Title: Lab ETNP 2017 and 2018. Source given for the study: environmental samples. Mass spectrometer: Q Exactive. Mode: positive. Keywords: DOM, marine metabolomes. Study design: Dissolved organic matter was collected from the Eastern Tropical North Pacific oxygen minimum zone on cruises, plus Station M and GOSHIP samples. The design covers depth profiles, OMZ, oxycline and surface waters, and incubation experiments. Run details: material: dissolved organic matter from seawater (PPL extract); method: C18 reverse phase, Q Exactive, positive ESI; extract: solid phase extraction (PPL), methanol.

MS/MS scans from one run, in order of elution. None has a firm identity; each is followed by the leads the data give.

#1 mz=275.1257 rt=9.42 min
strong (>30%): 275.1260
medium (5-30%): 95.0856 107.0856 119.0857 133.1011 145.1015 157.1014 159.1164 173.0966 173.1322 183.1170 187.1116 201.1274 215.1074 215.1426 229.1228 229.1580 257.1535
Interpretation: Ion C14H20NaO4+, likely [M+Na]+ of C14H20O4; structure open. Estimated probability 0.81.
Peaks: 95.0856: C7H11+; 107.0856: C8H11+; 119.0857: C9H11+; 133.1011: C10H13+; 145.1015: C11H13+; 157.1014: C12H13+; 159.1164: C12H15+; 173.0966: C12H13O+; 173.1322: C13H17+; 183.1170: C14H15+ (loss of H5NaO4); 187.1116: C13H15O+ (loss of CH5NaO3); 201.1274: C14H17O+ (loss of H3NaO3); 215.1074: C14H15O2+ (loss of H5NaO2); 275.1260: C14H20NaO4+ precursor

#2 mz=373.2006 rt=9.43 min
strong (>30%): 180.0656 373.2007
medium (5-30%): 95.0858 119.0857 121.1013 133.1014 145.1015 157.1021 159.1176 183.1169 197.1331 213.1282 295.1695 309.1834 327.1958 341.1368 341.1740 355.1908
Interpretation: Ion formula probably C22H29O5+. Estimated probability 0.65.
Peaks: 95.0858: C7H11+; 119.0857: C9H11+; 121.1013: C9H13+; 133.1014: C10H13+; 145.1015: C11H13+; 157.1021: C12H13+; 159.1176: C12H15+; 183.1169: C14H15+; 197.1331: C15H17+; 213.1282: C15H17O+; 295.1695: C20H23O2+ (loss of C2H6O3); 327.1958: C21H27O3+ (loss of CH2O2); 341.1740: C21H25O4+ (loss of CH4O); 355.1908: C22H27O4+ (loss of H2O); 373.2007: C22H29O5+ precursor

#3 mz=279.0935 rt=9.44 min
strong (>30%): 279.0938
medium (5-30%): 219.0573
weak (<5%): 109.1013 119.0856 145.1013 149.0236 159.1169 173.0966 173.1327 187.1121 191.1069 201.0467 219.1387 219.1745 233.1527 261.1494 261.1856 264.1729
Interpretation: Composition C18H16OP+; not identified further. A better scan would help confirm this.

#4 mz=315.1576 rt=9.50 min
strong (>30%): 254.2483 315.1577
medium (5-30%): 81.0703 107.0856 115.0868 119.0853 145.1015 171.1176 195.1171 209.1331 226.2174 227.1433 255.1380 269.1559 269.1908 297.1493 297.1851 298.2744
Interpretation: Composition C19H23O4+; not identified further.

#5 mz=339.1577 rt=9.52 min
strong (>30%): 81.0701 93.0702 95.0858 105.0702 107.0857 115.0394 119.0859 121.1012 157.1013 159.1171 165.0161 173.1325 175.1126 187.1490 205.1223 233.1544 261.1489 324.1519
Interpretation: Ion formula probably C19H24NaO4+. This ion alone may not settle the call. Estimated probability 0.74.
Peaks: 81.0701: C6H9+; 93.0702: C7H9+; 95.0858: C7H11+; 105.0702: C8H9+; 107.0857: C8H11+; 115.0394: C5H7O3+; 119.0859: C9H11+; 121.1012: C9H13+; 157.1013: C12H13+; 159.1171: C12H15+; 165.0161: C6H6NaO4+; 173.1325: C13H17+; 175.1126: C12H15O+; 187.1490: C14H19+; 205.1223: C13H17O2+; 233.1544: C15H21O2+; 261.1489: C16H21O3+ (loss of C3H3NaO)

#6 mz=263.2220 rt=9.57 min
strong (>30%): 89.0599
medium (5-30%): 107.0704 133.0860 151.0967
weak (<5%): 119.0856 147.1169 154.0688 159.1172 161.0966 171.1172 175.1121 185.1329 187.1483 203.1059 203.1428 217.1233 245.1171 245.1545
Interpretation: Tentatively 2-[2-(2-octoxyethoxy)ethoxy]ethanol, CCCCCCCCOCCOCCOCCO or a related isomer (C14H30O4, [M+H]+). Class: Organooxygen compounds. Estimated probability 0.50.
Chance of each structure for C14H30O4 [M+H]+: 2-[2-(2-octoxyethoxy)ethoxy]ethanol, CCCCCCCCOCCOCCOCCO: 0.20; other: 0.80
Peaks: 107.0704: C4H11O3+; 151.0967: C6H15O4+

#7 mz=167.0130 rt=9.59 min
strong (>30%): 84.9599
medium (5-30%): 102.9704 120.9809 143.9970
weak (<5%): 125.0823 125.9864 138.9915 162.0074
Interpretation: Likely inorganic or metal-containing ion. Estimated probability 0.80.

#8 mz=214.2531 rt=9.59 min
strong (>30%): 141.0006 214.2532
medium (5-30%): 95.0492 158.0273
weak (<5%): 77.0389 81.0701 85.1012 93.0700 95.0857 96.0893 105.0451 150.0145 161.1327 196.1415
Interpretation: Ion formula probably C14H32N+.
